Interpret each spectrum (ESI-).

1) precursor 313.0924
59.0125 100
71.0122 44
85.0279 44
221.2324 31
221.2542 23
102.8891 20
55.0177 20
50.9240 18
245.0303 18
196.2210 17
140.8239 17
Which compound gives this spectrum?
Ion formula C14H17O8-; adduct and structure open. A better scan would help confirm this. Much of the strong signal is not assigned to this ion.

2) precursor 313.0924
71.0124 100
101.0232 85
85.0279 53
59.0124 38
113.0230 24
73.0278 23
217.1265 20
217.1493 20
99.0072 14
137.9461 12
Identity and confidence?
C14H17O8-; most likely C14H18O8 as [M-H]-. No structure assigned.

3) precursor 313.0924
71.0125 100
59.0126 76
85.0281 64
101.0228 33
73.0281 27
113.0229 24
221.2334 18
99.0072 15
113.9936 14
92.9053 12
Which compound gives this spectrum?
C14H17O8-; most likely C14H18O8 as [M-H]-. No structure assigned.

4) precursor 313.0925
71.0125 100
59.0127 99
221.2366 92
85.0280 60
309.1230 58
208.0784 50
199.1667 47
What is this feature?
Best ion formula, uncertain: C14H17O8-. Much of the strong signal is not assigned to this ion.

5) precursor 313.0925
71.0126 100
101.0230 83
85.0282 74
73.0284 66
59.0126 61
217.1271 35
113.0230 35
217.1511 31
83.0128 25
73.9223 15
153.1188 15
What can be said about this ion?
C14H17O8-; most likely C14H18O8 as [M-H]-. No structure assigned.

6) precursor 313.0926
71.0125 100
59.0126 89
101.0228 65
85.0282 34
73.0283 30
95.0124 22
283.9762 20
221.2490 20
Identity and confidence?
C14H17O8-; most likely C14H18O8 as [M-H]-. No structure assigned.

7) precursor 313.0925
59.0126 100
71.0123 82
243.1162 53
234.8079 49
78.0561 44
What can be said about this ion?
Ion formula C14H17O8-; adduct and structure open. A better scan would help confirm this. Much of the strong signal is not assigned to this ion.

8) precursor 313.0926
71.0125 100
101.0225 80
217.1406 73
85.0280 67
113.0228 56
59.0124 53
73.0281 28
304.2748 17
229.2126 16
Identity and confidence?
C14H17O8-; most likely C14H18O8 as [M-H]-. No structure assigned. Much of the strong signal is not assigned to this ion.

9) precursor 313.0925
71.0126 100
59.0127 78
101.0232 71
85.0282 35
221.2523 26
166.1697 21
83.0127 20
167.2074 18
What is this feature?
Best ion formula, uncertain: C14H17O8-.

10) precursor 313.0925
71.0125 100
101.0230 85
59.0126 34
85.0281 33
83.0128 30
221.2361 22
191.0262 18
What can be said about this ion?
C14H17O8-; most likely C14H18O8 as [M-H]-. No structure assigned.

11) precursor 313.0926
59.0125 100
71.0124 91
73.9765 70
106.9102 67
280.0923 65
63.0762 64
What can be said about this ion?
Ion formula C14H17O8-; adduct and structure open. A better scan would help confirm this. Much of the strong signal is not assigned to this ion.

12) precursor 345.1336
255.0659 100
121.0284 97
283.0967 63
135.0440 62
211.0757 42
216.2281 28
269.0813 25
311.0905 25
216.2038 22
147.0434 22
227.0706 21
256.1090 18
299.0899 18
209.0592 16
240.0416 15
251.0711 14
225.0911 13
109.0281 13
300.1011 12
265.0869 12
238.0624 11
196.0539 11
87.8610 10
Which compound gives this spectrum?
Ion formula C19H21O6-; adduct and structure open. A better scan would help confirm this.

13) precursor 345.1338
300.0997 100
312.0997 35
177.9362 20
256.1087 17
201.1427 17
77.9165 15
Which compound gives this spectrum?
Best ion formula, uncertain: C19H21O6-. Estimated probability 0.68.
Annotated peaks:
  312.0997 = C18H16O5-•
  300.0997 = C17H16O5-•
Structure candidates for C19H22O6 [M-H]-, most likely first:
  Cedrusin, COc1cc(C2Oc3c(O)cc(CCCO)cc3C2CO)ccc1O 0.39
  COc1cc(C2Oc3c(O)cc(CC(C)O)cc3C2CO)ccc1O 0.06
  COc1cc(C2Oc3c(OC)cc(CCO)cc3C2CO)ccc1O 0.04
  not listed 0.51

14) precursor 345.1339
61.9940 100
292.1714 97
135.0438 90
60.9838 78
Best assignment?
Best ion formula, uncertain: C19H21O6-. Much of the strong signal is not assigned to this ion.

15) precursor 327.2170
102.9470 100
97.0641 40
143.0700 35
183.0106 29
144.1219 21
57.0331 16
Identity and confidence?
Ion formula C18H31O5-; adduct and structure open. A better scan would help confirm this. Much of the strong signal is not assigned to this ion.

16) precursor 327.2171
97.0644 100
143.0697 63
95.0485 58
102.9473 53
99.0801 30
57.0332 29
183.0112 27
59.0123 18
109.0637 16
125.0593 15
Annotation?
Ion formula C18H31O5-; adduct and structure open. Much of the strong signal is not assigned to this ion.
